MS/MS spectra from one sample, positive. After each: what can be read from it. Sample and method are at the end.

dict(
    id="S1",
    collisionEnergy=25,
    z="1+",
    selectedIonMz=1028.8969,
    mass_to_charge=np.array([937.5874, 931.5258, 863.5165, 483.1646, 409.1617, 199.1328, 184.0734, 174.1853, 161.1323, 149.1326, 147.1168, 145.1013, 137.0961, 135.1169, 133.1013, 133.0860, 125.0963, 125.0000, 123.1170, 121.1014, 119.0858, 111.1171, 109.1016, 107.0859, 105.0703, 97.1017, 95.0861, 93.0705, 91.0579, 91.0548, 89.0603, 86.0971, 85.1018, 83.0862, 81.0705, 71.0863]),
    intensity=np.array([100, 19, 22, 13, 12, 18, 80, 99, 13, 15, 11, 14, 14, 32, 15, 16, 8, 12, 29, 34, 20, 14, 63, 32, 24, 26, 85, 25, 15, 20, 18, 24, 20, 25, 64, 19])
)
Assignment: Low-mass fragments fit 109.1016 C8H13+, 107.0859 C8H11+, 105.0703 C8H9+, 97.1017 C7H13+, 95.0861 C7H11+, 93.0705 C7H9+, 91.0548 C7H7+, 89.0603 C4H9O2+, 86.0971 C5H12N+, 85.1018 C6H13+, 83.0862 C6H11+, 81.0705 C6H9+, 71.0863 C5H11+. Commonly read as 91.0548 (benzyl or tropylium), 89.0603 (polyethylene glycol unit), though other structures fit.

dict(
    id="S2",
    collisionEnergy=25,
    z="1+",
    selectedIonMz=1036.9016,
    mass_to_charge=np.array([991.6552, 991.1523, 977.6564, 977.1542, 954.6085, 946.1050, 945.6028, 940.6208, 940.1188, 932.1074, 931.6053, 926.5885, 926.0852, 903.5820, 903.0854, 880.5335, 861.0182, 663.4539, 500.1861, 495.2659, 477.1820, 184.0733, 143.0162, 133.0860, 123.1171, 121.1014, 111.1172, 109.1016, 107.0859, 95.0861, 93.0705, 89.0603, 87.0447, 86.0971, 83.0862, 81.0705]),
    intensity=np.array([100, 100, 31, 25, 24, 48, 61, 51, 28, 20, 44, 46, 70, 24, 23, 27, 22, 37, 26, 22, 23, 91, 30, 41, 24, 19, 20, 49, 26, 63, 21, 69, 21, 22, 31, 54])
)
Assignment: Low-mass fragments fit 111.1172 C8H15+, 109.1016 C8H13+, 107.0859 C8H11+, 95.0861 C7H11+, 93.0705 C7H9+, 89.0603 C4H9O2+, 87.0447 C4H7O2+, 86.0971 C5H12N+, 83.0862 C6H11+, 81.0705 C6H9+. Commonly read as 89.0603 (polyethylene glycol unit), though other structures fit.

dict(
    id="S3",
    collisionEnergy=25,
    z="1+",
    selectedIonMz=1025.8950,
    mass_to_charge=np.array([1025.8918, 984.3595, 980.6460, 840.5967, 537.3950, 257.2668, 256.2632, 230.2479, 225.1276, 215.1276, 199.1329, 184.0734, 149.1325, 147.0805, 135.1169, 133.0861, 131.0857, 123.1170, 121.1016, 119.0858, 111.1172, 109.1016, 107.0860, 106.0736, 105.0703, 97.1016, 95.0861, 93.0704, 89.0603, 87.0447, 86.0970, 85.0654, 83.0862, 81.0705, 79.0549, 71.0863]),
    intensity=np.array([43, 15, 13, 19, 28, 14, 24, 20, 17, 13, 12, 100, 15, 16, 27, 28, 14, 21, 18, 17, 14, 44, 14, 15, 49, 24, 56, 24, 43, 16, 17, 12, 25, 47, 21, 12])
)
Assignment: Low-mass fragments fit 111.1172 C8H15+, 109.1016 C8H13+, 107.0860 C8H11+, 105.0703 C8H9+, 97.1016 C7H13+, 95.0861 C7H11+, 93.0704 C7H9+, 89.0603 C4H9O2+, 87.0447 C4H7O2+, 86.0970 C5H12N+, 85.0654 C5H9O+, 83.0862 C6H11+, 81.0705 C6H9+, 79.0549 C6H7+, 71.0863 C5H11+. Commonly read as 89.0603 (polyethylene glycol unit), though other structures fit.

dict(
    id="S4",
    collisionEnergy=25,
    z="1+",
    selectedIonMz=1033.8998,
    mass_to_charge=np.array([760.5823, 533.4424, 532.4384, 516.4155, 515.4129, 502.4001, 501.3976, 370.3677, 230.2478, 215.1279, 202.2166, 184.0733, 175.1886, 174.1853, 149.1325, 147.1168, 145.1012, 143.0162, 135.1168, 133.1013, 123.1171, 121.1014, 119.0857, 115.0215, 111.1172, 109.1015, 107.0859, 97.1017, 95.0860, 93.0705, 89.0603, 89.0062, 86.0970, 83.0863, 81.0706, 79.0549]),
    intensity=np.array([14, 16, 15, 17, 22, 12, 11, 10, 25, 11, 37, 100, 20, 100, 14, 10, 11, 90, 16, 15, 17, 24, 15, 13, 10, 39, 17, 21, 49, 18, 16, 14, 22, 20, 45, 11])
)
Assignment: Low-mass fragments fit 111.1172 C8H15+, 109.1015 C8H13+, 107.0859 C8H11+, 97.1017 C7H13+, 95.0860 C7H11+, 93.0705 C7H9+, 89.0603 C4H9O2+, 86.0970 C5H12N+, 83.0863 C6H11+, 81.0706 C6H9+, 79.0549 C6H7+. Commonly read as 89.0603 (polyethylene glycol unit), though other structures fit.

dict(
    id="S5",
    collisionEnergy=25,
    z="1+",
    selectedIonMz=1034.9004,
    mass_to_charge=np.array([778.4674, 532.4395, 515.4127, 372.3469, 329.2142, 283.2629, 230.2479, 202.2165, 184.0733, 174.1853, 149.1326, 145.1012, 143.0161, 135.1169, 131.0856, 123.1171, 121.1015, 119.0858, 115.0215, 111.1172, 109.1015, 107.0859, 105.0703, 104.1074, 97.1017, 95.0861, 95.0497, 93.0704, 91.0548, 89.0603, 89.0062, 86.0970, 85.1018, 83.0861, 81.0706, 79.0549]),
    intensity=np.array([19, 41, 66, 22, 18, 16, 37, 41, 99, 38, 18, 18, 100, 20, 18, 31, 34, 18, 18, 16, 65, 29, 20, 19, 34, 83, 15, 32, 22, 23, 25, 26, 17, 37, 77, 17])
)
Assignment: Low-mass fragments fit 111.1172 C8H15+, 109.1015 C8H13+, 107.0859 C8H11+, 105.0703 C8H9+, 104.1074 C5H14NO+, 97.1017 C7H13+, 95.0861 C7H11+, 95.0497 C6H7O+, 93.0704 C7H9+, 91.0548 C7H7+, 89.0603 C4H9O2+, 86.0970 C5H12N+, 85.1018 C6H13+, 83.0861 C6H11+, 81.0706 C6H9+, 79.0549 C6H7+. Commonly read as 104.1074 (choline), 91.0548 (benzyl or tropylium), 89.0603 (polyethylene glycol unit), though other structures fit.

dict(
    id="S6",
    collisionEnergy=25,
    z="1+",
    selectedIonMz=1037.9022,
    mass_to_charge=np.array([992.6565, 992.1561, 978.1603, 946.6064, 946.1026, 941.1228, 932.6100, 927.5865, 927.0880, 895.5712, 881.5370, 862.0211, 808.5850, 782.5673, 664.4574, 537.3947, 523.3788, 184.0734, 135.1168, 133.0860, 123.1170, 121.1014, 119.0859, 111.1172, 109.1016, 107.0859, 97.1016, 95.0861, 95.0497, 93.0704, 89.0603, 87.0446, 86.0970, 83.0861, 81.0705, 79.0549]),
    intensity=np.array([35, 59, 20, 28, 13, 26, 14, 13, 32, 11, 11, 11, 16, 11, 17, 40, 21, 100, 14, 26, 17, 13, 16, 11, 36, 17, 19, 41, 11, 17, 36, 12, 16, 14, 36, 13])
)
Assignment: Low-mass fragments fit 119.0859 C9H11+, 111.1172 C8H15+, 109.1016 C8H13+, 107.0859 C8H11+, 97.1016 C7H13+, 95.0861 C7H11+, 95.0497 C6H7O+, 93.0704 C7H9+, 89.0603 C4H9O2+, 87.0446 C4H7O2+, 86.0970 C5H12N+, 83.0861 C6H11+, 81.0705 C6H9+, 79.0549 C6H7+. Commonly read as 89.0603 (polyethylene glycol unit), though other structures fit.

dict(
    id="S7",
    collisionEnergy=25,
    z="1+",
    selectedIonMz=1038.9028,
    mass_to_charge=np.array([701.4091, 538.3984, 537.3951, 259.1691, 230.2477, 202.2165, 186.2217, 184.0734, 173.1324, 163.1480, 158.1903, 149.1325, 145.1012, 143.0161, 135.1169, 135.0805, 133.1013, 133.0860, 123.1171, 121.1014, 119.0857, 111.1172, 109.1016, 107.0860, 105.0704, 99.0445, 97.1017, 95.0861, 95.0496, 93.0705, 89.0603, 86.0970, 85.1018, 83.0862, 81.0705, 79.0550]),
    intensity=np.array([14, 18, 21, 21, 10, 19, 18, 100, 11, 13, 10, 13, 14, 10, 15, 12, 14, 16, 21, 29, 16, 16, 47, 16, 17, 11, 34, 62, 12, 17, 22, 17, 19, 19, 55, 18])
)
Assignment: Low-mass fragments fit 111.1172 C8H15+, 109.1016 C8H13+, 107.0860 C8H11+, 105.0704 C8H9+, 99.0445 C5H7O2+, 97.1017 C7H13+, 95.0861 C7H11+, 95.0496 C6H7O+, 93.0705 C7H9+, 89.0603 C4H9O2+, 86.0970 C5H12N+, 85.1018 C6H13+, 83.0862 C6H11+, 81.0705 C6H9+, 79.0550 C6H7+. Commonly read as 89.0603 (polyethylene glycol unit), though other structures fit.

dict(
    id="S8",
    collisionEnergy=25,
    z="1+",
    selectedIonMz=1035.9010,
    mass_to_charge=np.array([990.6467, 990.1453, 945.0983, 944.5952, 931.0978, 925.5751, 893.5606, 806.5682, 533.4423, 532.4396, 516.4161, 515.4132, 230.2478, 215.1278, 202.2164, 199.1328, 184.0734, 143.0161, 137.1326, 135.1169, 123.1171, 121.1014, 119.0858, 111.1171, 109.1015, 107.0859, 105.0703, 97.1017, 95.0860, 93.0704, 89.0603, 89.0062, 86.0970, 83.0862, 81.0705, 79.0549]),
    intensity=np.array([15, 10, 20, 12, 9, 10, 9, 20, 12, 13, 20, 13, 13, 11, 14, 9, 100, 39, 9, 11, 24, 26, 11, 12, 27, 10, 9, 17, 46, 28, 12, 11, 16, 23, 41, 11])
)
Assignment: Low-mass fragments fit 109.1015 C8H13+, 107.0859 C8H11+, 105.0703 C8H9+, 97.1017 C7H13+, 95.0860 C7H11+, 93.0704 C7H9+, 89.0603 C4H9O2+, 86.0970 C5H12N+, 83.0862 C6H11+, 81.0705 C6H9+, 79.0549 C6H7+.

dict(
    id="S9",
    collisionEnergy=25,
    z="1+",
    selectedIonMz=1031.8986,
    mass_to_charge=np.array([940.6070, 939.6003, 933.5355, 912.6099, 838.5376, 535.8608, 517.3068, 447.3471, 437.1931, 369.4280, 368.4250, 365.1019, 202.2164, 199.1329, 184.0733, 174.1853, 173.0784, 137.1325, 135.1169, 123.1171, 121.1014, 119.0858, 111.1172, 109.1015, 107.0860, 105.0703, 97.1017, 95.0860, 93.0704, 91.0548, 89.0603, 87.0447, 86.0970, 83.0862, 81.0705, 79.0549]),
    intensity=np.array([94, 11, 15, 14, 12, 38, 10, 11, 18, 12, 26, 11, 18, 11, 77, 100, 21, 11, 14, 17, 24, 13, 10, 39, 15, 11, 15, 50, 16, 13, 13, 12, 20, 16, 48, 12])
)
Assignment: Low-mass fragments fit 111.1172 C8H15+, 109.1015 C8H13+, 107.0860 C8H11+, 105.0703 C8H9+, 97.1017 C7H13+, 95.0860 C7H11+, 93.0704 C7H9+, 91.0548 C7H7+, 89.0603 C4H9O2+, 87.0447 C4H7O2+, 86.0970 C5H12N+, 83.0862 C6H11+, 81.0705 C6H9+, 79.0549 C6H7+.

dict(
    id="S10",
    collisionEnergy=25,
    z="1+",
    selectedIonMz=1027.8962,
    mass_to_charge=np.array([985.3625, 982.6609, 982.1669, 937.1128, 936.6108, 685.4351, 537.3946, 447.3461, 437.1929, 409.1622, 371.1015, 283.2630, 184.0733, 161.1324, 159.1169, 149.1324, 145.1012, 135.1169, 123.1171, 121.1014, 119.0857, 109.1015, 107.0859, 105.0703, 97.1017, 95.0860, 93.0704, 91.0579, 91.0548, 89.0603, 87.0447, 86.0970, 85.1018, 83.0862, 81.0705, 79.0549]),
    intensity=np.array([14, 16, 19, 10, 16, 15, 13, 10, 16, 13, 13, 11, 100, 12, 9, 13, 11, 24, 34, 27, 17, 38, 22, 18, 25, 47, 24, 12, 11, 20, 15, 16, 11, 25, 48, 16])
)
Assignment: Low-mass fragments fit 109.1015 C8H13+, 107.0859 C8H11+, 105.0703 C8H9+, 97.1017 C7H13+, 95.0860 C7H11+, 93.0704 C7H9+, 91.0548 C7H7+, 89.0603 C4H9O2+, 87.0447 C4H7O2+, 86.0970 C5H12N+, 85.1018 C6H13+, 83.0862 C6H11+, 81.0705 C6H9+, 79.0549 C6H7+. Commonly read as 89.0603 (polyethylene glycol unit), though other structures fit.

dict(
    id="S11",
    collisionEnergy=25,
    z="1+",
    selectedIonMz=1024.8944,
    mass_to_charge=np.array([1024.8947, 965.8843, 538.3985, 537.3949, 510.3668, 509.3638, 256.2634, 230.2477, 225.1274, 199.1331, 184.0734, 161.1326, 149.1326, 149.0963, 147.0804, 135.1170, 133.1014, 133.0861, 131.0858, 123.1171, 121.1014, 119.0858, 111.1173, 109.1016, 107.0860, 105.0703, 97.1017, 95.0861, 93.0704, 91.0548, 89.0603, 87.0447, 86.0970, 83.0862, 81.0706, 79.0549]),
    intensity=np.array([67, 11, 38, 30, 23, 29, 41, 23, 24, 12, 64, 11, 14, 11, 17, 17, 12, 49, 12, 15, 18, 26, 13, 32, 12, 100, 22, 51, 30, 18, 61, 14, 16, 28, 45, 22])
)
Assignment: Low-mass fragments fit 111.1173 C8H15+, 109.1016 C8H13+, 107.0860 C8H11+, 105.0703 C8H9+, 97.1017 C7H13+, 95.0861 C7H11+, 93.0704 C7H9+, 91.0548 C7H7+, 89.0603 C4H9O2+, 87.0447 C4H7O2+, 86.0970 C5H12N+, 83.0862 C6H11+, 81.0706 C6H9+, 79.0549 C6H7+. Commonly read as 91.0548 (benzyl or tropylium), 89.0603 (polyethylene glycol unit), though other structures fit.

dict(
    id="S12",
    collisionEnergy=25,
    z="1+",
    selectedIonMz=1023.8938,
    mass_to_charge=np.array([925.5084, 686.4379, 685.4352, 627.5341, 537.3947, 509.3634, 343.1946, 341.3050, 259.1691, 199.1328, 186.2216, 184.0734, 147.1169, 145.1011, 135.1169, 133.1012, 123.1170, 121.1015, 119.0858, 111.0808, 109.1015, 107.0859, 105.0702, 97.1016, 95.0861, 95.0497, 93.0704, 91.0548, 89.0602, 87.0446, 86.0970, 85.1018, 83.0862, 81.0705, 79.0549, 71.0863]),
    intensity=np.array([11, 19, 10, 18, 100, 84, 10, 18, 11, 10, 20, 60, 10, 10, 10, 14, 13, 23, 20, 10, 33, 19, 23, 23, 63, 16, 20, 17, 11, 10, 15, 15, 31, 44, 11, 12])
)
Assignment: Low-mass fragments fit 111.0808 C7H11O+, 109.1015 C8H13+, 107.0859 C8H11+, 105.0702 C8H9+, 97.1016 C7H13+, 95.0861 C7H11+, 95.0497 C6H7O+, 93.0704 C7H9+, 91.0548 C7H7+, 89.0602 C4H9O2+, 87.0446 C4H7O2+, 86.0970 C5H12N+, 85.1018 C6H13+, 83.0862 C6H11+, 81.0705 C6H9+, 79.0549 C6H7+, 71.0863 C5H11+. Commonly read as 91.0548 (benzyl or tropylium), though other structures fit.

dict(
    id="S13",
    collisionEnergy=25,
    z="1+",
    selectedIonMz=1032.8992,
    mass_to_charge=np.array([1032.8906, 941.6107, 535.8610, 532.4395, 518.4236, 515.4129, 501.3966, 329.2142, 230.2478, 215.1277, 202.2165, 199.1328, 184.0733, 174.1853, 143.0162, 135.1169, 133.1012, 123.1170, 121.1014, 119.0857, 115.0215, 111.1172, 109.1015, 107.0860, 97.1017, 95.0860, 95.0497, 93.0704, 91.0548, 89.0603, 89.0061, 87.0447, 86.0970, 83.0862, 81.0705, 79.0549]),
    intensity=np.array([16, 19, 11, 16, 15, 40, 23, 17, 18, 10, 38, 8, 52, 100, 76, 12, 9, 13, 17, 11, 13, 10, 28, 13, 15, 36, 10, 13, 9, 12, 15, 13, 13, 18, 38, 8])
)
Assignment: Low-mass fragments fit 111.1172 C8H15+, 109.1015 C8H13+, 107.0860 C8H11+, 97.1017 C7H13+, 95.0860 C7H11+, 95.0497 C6H7O+, 93.0704 C7H9+, 91.0548 C7H7+, 89.0603 C4H9O2+, 87.0447 C4H7O2+, 86.0970 C5H12N+, 83.0862 C6H11+, 81.0705 C6H9+, 79.0549 C6H7+.

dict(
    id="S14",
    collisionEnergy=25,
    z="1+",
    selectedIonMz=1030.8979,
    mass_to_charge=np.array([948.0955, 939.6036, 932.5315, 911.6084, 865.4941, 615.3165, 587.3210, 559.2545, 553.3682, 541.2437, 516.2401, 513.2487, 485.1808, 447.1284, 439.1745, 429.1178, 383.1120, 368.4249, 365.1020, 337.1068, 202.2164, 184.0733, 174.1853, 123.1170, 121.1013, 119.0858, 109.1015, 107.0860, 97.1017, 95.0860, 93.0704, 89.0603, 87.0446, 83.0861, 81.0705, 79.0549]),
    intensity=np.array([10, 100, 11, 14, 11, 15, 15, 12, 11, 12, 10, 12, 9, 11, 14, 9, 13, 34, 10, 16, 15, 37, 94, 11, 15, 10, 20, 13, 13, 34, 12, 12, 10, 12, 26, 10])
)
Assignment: Low-mass fragments fit 109.1015 C8H13+, 107.0860 C8H11+, 97.1017 C7H13+, 95.0860 C7H11+, 93.0704 C7H9+, 89.0603 C4H9O2+, 87.0446 C4H7O2+, 83.0861 C6H11+, 81.0705 C6H9+, 79.0549 C6H7+.

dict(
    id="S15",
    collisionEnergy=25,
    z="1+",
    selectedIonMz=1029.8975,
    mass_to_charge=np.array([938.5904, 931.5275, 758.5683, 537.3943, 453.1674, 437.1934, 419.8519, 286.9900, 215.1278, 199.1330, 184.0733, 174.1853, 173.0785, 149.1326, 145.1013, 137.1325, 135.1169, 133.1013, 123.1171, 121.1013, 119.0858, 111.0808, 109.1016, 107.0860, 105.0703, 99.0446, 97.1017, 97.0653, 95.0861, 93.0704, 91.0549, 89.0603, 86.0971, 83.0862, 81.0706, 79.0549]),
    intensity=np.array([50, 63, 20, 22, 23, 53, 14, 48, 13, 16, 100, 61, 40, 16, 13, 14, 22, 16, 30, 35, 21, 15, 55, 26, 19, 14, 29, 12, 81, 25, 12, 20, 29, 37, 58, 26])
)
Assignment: Low-mass fragments fit 111.0808 C7H11O+, 109.1016 C8H13+, 107.0860 C8H11+, 105.0703 C8H9+, 99.0446 C5H7O2+, 97.1017 C7H13+, 97.0653 C6H9O+, 95.0861 C7H11+, 93.0704 C7H9+, 91.0549 C7H7+, 89.0603 C4H9O2+, 86.0971 C5H12N+, 83.0862 C6H11+, 81.0706 C6H9+, 79.0549 C6H7+. Commonly read as 89.0603 (polyethylene glycol unit), though other structures fit.

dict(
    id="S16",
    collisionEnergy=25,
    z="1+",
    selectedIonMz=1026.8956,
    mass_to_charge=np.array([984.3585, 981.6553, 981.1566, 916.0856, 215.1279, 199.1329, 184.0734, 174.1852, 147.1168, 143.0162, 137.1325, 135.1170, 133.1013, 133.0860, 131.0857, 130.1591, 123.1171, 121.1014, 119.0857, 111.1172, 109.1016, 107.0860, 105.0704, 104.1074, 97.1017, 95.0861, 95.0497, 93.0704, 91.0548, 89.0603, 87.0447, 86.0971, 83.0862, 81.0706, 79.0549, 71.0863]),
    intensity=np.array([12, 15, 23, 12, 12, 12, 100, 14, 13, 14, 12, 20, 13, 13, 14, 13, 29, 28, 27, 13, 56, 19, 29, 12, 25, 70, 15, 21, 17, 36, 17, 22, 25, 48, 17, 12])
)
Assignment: Low-mass fragments fit 111.1172 C8H15+, 109.1016 C8H13+, 107.0860 C8H11+, 105.0704 C8H9+, 104.1074 C5H14NO+, 97.1017 C7H13+, 95.0861 C7H11+, 95.0497 C6H7O+, 93.0704 C7H9+, 91.0548 C7H7+, 89.0603 C4H9O2+, 87.0447 C4H7O2+, 86.0971 C5H12N+, 83.0862 C6H11+, 81.0706 C6H9+, 79.0549 C6H7+, 71.0863 C5H11+. Commonly read as 91.0548 (benzyl or tropylium), 89.0603 (polyethylene glycol unit), though other structures fit.

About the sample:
Species: Mus musculus
Instrument: Thermo Q Exactive Plus Orbitrap
Study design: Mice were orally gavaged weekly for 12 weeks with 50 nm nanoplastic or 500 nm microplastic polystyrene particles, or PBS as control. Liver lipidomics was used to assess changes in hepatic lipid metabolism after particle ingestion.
This injection: dose: 100 mg/kg body weight weekly; material: liver; treatment: 500 nm polystyrene microplastic; time: 12 weeks; condition: 500 nm
Study: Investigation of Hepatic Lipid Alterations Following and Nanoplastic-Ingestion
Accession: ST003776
